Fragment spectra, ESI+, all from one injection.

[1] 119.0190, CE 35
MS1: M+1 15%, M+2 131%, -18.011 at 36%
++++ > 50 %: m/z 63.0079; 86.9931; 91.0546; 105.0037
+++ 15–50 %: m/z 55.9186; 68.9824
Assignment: Reads as magnesium adduct ion (MgC2H7O4+). This scan alone may not settle the call. Retention 13.4 min.

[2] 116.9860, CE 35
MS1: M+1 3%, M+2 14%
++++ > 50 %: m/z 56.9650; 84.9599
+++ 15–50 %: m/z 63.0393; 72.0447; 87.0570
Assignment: Reads as inorganic or metal-containing ion. This scan alone may not settle the call. Retention 13.5 min.

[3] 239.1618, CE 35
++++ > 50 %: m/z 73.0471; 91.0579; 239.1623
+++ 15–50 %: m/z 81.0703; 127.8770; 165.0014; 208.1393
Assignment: Reads as siloxane background ion. This scan alone may not settle the call. The spectrum may be mixed. Retention 13.5 min.

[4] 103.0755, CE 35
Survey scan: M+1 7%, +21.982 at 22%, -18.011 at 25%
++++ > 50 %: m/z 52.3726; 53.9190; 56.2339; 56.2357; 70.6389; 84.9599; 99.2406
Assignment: Ion formula probably C5H11O2+. This scan alone may not settle the call. Much of the strong signal is not assigned to this ion. Retention 13.5 min.

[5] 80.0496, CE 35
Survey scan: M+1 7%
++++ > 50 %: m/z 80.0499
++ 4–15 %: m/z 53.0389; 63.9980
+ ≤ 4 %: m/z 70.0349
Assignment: The ion is C5H6N+. Retention 13.5 min.

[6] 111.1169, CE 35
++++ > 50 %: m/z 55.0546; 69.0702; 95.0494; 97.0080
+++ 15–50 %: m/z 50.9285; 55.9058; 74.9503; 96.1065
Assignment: The ion is C8H15+. Much of the strong signal is not assigned to this ion. The spectrum may be mixed. Retention 13.4 min.

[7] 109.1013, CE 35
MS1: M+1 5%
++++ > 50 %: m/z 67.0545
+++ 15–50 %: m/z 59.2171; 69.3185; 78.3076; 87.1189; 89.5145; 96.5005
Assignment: The ion is C8H13+. This scan alone may not settle the call. Much of the strong signal is not assigned to this ion. Retention 13.4 min.

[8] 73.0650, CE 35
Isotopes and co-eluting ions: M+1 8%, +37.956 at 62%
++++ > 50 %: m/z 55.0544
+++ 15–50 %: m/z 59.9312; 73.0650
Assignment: The ion is C4H9O+. Retention 13.5 min.
Candidates for C4H8O [M+H]+, with the chance of each: 2-methylpropanal, CC(C)C=O: 14%; Butanone, CCC(C)=O: 7%; Butanal, CCCC=O: 3%; not listed: 76%

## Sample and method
Organism: Vibrio cholerae
Acquired on: Thermo Fusion Orbitrap
Study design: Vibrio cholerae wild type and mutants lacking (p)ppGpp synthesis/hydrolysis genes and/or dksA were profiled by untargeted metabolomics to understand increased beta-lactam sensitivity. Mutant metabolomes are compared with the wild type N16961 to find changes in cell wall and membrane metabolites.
Material: bacterial cells
Strain: N16961 background
Method: rp pos
Run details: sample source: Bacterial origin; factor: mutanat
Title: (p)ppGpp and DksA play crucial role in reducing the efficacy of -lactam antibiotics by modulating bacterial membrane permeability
